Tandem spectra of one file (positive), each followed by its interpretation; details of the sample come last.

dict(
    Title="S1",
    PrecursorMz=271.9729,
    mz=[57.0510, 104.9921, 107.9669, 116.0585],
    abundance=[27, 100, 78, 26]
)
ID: Probably not a sample metabolite as such: salt cluster ion, C4H6NO7Na4+. A better scan would help confirm this. Elutes at 26.2 min. Energy setting: 30.

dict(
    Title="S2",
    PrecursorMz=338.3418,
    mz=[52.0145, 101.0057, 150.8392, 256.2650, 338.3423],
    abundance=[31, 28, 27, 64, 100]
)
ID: Composition C22H44NO+; not identified further. A better scan would help confirm this. Elutes at 26.2 min. Energy setting: 30.

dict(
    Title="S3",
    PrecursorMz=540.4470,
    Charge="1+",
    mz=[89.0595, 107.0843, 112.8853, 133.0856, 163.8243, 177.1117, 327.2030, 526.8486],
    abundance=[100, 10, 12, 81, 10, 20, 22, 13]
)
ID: [M+NH4]+ of C28H58O8; a weak lead is CCCCCCCCCCCCCCOCCOCCOCCOCCOCCOCCOCCO or something close to it. Likely class: Organooxygen compounds. Elutes at 26.3 min. Energy setting: 30.
Candidates for C28H58O8 [M+NH4]+, with the chance of each: CCCCCCCCCCCCCCOCCOCCOCCOCCOCCOCCOCCO 0.59 | something else 0.41

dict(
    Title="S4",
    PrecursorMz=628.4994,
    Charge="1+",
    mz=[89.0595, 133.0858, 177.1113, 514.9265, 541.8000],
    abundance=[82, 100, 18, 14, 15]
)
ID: Likely formula C32H66O10 ([M+NH4]+, ion C32H70NO10+). Likely class: Organooxygen compounds. Elutes at 26.2 min. Energy setting: 30.
Candidates for C32H66O10 [M+NH4]+, with the chance of each: CCCCCCCCCCCCCCOCCOCCOCCOCCOCCOCCOCCOCCOCCO 0.29 | CCCCCCCCOCCOCCOCCOCCOCCOCCOCCOCCOCCOCCCCCC 0.06 | CCCCCCCOCCOCCOCCOCCOCCOCCOCCOCCOCCOCCCCCCC 0.05 | something else 0.60
Peaks: 89.0595: C4H9O2+ | 133.0858: C6H13O3+ | 177.1113: C8H17O4+

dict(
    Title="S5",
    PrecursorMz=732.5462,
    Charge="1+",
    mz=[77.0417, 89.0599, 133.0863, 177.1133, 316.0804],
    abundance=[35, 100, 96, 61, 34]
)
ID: Likely formula C36H74O13 ([M+NH4]+, ion C36H78NO13+). Likely class: Organooxygen compounds. Elutes at 26.2 min. Energy setting: 30.
Candidates for C36H74O13 [M+NH4]+, with the chance of each: CCCCCCCCCCCCOCCOCCOCCOCCOCCOCCOCCOCCOCCOCCOCCOCCO 0.45 | CCCCCCCOCCOCCOCCOCCOCCOCCOCCOCCOCCOCCOCCOCCOCCCCC 0.09 | something else 0.46
Peaks: 89.0599: C4H9O2+ | 133.0863: C6H13O3+

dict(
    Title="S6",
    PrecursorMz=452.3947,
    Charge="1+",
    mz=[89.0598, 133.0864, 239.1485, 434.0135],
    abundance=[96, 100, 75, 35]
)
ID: [M+NH4]+ of C24H50O6; a weak lead is CCCCCCCCCCCCCCOCCOCCOCCOCCOCCO or something close to it. Likely class: Organooxygen compounds. Elutes at 26.2 min. Energy setting: 30.
Candidates for C24H50O6 [M+NH4]+, with the chance of each: CCCCCCCCCCCCCCOCCOCCOCCOCCOCCO 0.55 | something else 0.45
Peaks: 239.1485: C10H23O6+

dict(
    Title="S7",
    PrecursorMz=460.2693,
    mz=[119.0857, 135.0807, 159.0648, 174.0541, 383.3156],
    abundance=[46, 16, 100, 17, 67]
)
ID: Low-mass fragments fit 159.0648 C7H11O4+, 135.0807 C9H11O+, 119.0857 C9H11+. The spectrum may be mixed. Elutes at 26.2 min. Energy setting: 30.

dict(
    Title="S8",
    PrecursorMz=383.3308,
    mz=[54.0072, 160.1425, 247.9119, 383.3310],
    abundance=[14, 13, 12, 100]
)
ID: Tentative composition C27H43O+. A better scan would help confirm this. Elutes at 26.2 min. Energy setting: 30.

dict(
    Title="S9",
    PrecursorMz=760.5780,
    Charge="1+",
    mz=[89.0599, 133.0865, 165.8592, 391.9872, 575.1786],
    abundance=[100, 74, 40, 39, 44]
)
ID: Likely formula C38H78O13 ([M+NH4]+, ion C38H82NO13+). Elutes at 26.2 min. Energy setting: 30.
Candidates for C38H78O13 [M+NH4]+, with the chance of each: CCCCCCCCCCCCCCOCCOCCOCCOCCOCCOCCOCCOCCOCCOCCOCCOCCO 0.18 | CCCCCCCCOCCOCCOCCOCCOCCOCCOCCOCCOCCOCCOCCOCCOCCCCCC 0.04 | CCCCCCCOCCOCCOCCOCCOCCOCCOCCOCCOCCOCCOCCOCCOCCCCCCC 0.04 | something else 0.74
Peaks: 89.0599: C4H9O2+ | 133.0865: C6H13O3+

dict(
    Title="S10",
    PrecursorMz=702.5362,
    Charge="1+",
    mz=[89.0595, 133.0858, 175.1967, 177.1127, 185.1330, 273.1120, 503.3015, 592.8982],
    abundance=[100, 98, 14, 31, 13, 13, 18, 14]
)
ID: Likely formula C35H72O12 ([M+NH4]+, ion C35H76NO12+). Likely class: Organooxygen compounds. Elutes at 26.2 min. Energy setting: 30.
Candidates for C35H72O12 [M+NH4]+, with the chance of each: CCCCCCCCCCCCCOCCOCCOCCOCCOCCOCCOCCOCCOCCOCCOCCO 0.46 | CC(C)CCCCCCCCCCOCCOCCOCCOCCOCCOCCOCCOCCOCCOCCOCCO 0.04 | something else 0.50
Peaks: 89.0595: C4H9O2+ | 133.0858: C6H13O3+ | 177.1127: C8H17O4+ | 185.1330: C14H17+ | 273.1120: C16H17O4+

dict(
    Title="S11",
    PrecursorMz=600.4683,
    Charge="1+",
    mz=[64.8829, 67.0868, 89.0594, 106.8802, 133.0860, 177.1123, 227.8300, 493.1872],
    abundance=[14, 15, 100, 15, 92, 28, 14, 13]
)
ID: Likely Polidocanol, CCCCCCCCCCCCOCCOCCOCCOCCOCCOCCOCCOCCOCCO or a close isomer (C30H62O10, [M+NH4]+). Elutes at 26.2 min. Energy setting: 30.
Candidates for C30H62O10 [M+NH4]+, with the chance of each: Polidocanol, CCCCCCCCCCCCOCCOCCOCCOCCOCCOCCOCCOCCOCCO 0.85 | something else 0.15
Peaks: 89.0594: C4H9O2+ | 133.0860: C6H13O3+ | 177.1123: C8H17O4+

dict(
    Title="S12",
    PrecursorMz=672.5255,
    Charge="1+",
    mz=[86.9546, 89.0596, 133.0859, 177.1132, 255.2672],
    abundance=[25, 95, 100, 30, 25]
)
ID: Likely formula C34H70O11 ([M+NH4]+, ion C34H74NO11+). Elutes at 26.2 min. Energy setting: 30.
Candidates for C34H70O11 [M+NH4]+, with the chance of each: CCCCCCCCCCCCCCOCCOCCOCCOCCOCCOCCOCCOCCOCCOCCO 0.18 | CCCCCCCOCCOCCOCCOCCOCCOCCOCCOCCOCCOCCOCCCCCCC 0.04 | CCCCCCCCOCCOCCOCCOCCOCCOCCOCCOCCOCCOCCOCCCCCC 0.04 | something else 0.74
Peaks: 89.0596: C4H9O2+ | 133.0859: C6H13O3+ | 255.2672: C17H35O+

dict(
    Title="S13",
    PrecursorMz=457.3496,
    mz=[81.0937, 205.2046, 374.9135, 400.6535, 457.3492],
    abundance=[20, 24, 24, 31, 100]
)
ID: Composition C24H50NaO6+; not identified further. This ion alone may not settle the call. Elutes at 26.2 min. Energy setting: 30.

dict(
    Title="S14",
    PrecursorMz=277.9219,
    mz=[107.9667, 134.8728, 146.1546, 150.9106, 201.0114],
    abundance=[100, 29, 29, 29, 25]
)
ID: Likely inorganic or metal-containing ion. The spectrum may be mixed. Elutes at 26.3 min. Energy setting: 30.

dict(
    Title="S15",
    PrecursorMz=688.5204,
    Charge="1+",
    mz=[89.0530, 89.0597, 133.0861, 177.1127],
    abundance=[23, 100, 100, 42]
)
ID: [M+NH4]+ of C34H70O12; a weak lead is CCCCCCCCCCCCOCCOCCOCCOCCOCCOCCOCCOCCOCCOCCOCCO or something close to it. Likely class: Organooxygen compounds. Elutes at 26.2 min. Energy setting: 30.
Candidates for C34H70O12 [M+NH4]+, with the chance of each: CCCCCCCCCCCCOCCOCCOCCOCCOCCOCCOCCOCCOCCOCCOCCO 0.69 | something else 0.31
Peaks: 89.0597: C4H9O2+ | 133.0861: C6H13O3+ | 177.1127: C8H17O4+

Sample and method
Organism or sample type: Caenorhabditis elegans
Mass spectrometer: Thermo Orbitrap ID-X Tribrid
Medium: NGM plates with OP50, 51 mM NaCl
Method: positive mode lipidomics, C18
Material: whole worms (day 1 adults)
Genotype: wild type
Time: day 1 adult
Sample: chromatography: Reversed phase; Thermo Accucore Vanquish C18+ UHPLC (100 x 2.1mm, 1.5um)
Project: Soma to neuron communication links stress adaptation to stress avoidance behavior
